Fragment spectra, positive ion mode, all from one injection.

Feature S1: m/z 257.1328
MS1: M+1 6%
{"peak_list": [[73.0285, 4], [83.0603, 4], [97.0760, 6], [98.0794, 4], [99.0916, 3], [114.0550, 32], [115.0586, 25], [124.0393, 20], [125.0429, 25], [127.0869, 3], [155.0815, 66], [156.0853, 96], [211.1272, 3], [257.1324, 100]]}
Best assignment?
Ion formula C11H18N3O4+; adduct and structure open. The selected precursor is its M+1 isotope peak. Estimated probability 0.94. Elutes at 504 s. Energy setting: 30.

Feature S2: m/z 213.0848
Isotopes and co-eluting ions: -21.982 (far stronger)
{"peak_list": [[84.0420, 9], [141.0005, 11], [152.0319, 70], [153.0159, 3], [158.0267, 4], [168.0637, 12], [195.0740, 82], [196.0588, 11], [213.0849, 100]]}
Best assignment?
Mass differences fit NH3 to 196.0588, H2O to 195.0740, CH3NO to 168.0637, C5H7NO3 to 84.0420. Elutes at 505 s. Energy setting: 30.

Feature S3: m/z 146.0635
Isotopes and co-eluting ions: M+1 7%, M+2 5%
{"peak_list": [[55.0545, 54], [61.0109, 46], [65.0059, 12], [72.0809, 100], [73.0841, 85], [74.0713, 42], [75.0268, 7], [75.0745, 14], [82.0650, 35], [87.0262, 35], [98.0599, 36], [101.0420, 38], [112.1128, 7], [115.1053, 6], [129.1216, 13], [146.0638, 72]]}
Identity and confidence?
Tentatively 5-methylsulfinylpentyl nitrile, C[S+]([O-])CCCCC#N (C6H11NOS, [M+H]+). Estimated probability 0.66. Elutes at 506 s. Energy setting: 30.
Ranked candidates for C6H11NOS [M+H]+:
- 5-methylsulfinylpentyl nitrile, C[S+]([O-])CCCCC#N: 66%
- not listed: 34%
Peaks:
- 146.0638 C6H12NOS+ precursor
- 101.0420 C5H9S+ (CH3NO lost)
- 98.0599 C5H8NO+ (CH4S lost)
- 87.0262 C4H7S+ (C2H5NO lost)
- 82.0650 C5H8N+ (CH4OS lost)
- 75.0268 C3H7S+ (C3H5NO lost)
- 72.0809 C4H10N+ (C2H2OS lost)
- 65.0059 CH5OS+ (C5H7N lost)
- 61.0109 C2H5S+ (C4H7NO lost)
- 55.0545 C4H7+ (C2H5NOS lost)

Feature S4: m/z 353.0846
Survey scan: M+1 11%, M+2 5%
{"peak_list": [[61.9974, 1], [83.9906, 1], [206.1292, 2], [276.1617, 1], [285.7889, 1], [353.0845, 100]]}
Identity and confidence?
Ion formula C11H22KO10+; adduct and structure open. This ion alone may not settle the call. Elutes at 506 s. Energy setting: 30.

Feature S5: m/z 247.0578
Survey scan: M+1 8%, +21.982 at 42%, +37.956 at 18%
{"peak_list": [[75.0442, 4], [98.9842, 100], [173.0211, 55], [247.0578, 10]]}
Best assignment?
Likely glycero-3-phospho-(1'-glycerol), O=P(O)(OCC(O)CO)OCC(O)CO (C6H15O8P, [M+H]+). Estimated probability 0.72. Elutes at 507 s. Energy setting: 30.
Ranked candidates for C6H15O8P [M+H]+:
- glycero-3-phospho-(1'-glycerol), O=P(O)(OCC(O)CO)OCC(O)CO: 72%
- O=P(O)(OCC(O)CO)OC(CO)CO: 4%
- not listed: 24%
Peaks:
- 247.0578 C6H16O8P+ precursor
- 173.0211 C3H10O6P+ (C3H6O2 lost)
- 98.9842 H4O4P+

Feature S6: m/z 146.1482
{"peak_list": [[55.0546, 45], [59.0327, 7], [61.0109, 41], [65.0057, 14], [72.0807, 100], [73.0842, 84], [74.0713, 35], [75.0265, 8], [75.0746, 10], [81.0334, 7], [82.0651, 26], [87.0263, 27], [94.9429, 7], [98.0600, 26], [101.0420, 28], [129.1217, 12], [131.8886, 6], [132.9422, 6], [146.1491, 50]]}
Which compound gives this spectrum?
Ion formula C6H17N4+; adduct and structure open. The selected precursor is its M+1 isotope peak. The spectrum may be mixed. Elutes at 507 s. Energy setting: 30.

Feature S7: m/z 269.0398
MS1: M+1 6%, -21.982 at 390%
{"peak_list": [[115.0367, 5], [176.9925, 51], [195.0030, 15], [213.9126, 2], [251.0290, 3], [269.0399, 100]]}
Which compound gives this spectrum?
Tentatively glycero-3-phospho-(1'-glycerol), O=P(O)(OCC(O)CO)OCC(O)CO (C6H15O8P, [M+Na]+). Estimated probability 0.51. Elutes at 507 s. Energy setting: 30.
Ranked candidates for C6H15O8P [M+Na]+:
- glycero-3-phospho-(1'-glycerol), O=P(O)(OCC(O)CO)OCC(O)CO: 51%
- bis(1,3-dihydroxypropan-2-yl) hydrogen phosphate, O=P(O)(OC(CO)CO)OC(CO)CO: 7%
- O=P(O)(OCC(O)CO)OC(CO)CO: 4%
- not listed: 38%
Peaks:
- 269.0399 C6H15NaO8P+ precursor
- 251.0290 C6H13NaO7P+ (H2O lost)
- 195.0030 C3H9NaO6P+ (C3H6O2 lost)
- 176.9925 C3H7NaO5P+ (C3H8O3 lost)
- 115.0367 C3H8NaO3+

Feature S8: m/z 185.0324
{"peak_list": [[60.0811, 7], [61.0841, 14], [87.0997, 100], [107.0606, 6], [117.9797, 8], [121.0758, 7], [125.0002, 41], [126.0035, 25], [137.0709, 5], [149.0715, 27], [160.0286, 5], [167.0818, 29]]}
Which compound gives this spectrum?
Unknown. Elutes at 507 s. Energy setting: 30.

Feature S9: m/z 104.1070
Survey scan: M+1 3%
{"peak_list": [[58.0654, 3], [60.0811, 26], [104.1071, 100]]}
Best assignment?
Ion formula C5H14NO+; adduct and structure open. Likely class: Organonitrogen compounds. Possibly formed in the source. Estimated probability 1.00. Elutes at 507 s. Energy setting: 30.
Peaks:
- 104.1071 C5H14NO+ precursor
- 60.0811 C3H10N+ (C2H4O lost)
- 58.0654 C3H8N+ (C2H6O lost)

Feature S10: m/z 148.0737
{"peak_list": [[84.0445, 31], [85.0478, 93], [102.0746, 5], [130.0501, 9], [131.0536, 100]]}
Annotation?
Fragments with one fitting formula: 84.0445 C4H6NO+. Possible markers: 84.0445 (glutamate or glutamine fragment). The spectrum may be mixed. Elutes at 507 s. Energy setting: 30.

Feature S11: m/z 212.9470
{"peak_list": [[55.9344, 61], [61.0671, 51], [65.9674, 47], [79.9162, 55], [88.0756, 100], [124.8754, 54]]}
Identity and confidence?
Reads as inorganic or metal-containing ion. Estimated probability 0.65. Elutes at 508 s. Energy setting: 30.

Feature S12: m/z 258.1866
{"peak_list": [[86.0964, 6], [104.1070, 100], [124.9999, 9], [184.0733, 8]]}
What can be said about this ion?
Fragments with one fitting formula: 104.1070 C5H14NO+, 86.0964 C5H12N+. Possible markers: 104.1070 (choline). Elutes at 509 s. Energy setting: 30.

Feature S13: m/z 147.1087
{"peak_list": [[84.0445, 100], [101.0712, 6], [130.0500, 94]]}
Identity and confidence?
Not annotated. The spectrum may be mixed. Elutes at 509 s. Energy setting: 30.

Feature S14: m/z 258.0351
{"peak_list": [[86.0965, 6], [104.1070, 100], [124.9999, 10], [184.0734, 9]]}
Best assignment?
Unknown. The spectrum may be mixed. Elutes at 509 s. Energy setting: 30.

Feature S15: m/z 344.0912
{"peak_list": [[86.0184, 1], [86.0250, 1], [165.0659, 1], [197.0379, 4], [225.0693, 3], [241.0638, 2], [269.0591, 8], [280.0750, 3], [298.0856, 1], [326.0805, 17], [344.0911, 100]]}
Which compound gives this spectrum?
Best ion formula, uncertain: C13H18N3O6S+. This scan alone may not settle the call. Estimated probability 0.71. Elutes at 510 s. Energy setting: 30.
Peaks:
- 344.0911 C13H18N3O6S+ precursor
- 326.0805 C13H16N3O5S+ (H2O lost)
- 298.0856 C12H16N3O4S+ (CH2O2 lost)
- 280.0750 C12H14N3O3S+ (CH2O2 + H2O lost)
- 269.0591 C11H13N2O4S+ (C2H5NO2 lost)
- 241.0638 C10H13N2O3S+
- 225.0693 C10H13N2O2S+
- 197.0379 C8H9N2O2S+
- 165.0659 C8H9N2O2+

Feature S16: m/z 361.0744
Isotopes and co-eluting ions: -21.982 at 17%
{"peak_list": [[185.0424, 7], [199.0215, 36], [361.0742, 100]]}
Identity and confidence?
[M+Na]+ of C12H18O11; probably ascorbyl glucoside, O=C1OC(C(O)CO)C(O)=C1OC1OC(CO)C(O)C(O)C1O or a near isomer. Estimated probability 0.81. Elutes at 511 s. Energy setting: 30.
Ranked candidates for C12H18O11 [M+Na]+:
- ascorbyl glucoside, O=C1OC(C(O)CO)C(O)=C1OC1OC(CO)C(O)C(O)C1O: 30%
- not listed: 70%
Peaks:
- 361.0742 C12H18NaO11+ precursor
- 199.0215 C6H8NaO6+
- 185.0424 C6H10NaO5+

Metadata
Source: Arabidopsis thaliana
MS platform: Thermo Q Exactive HF hybrid Orbitrap
Sample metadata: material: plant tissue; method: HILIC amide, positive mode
Study: Arabidopsis Nit1 knockout metabolomics
Repository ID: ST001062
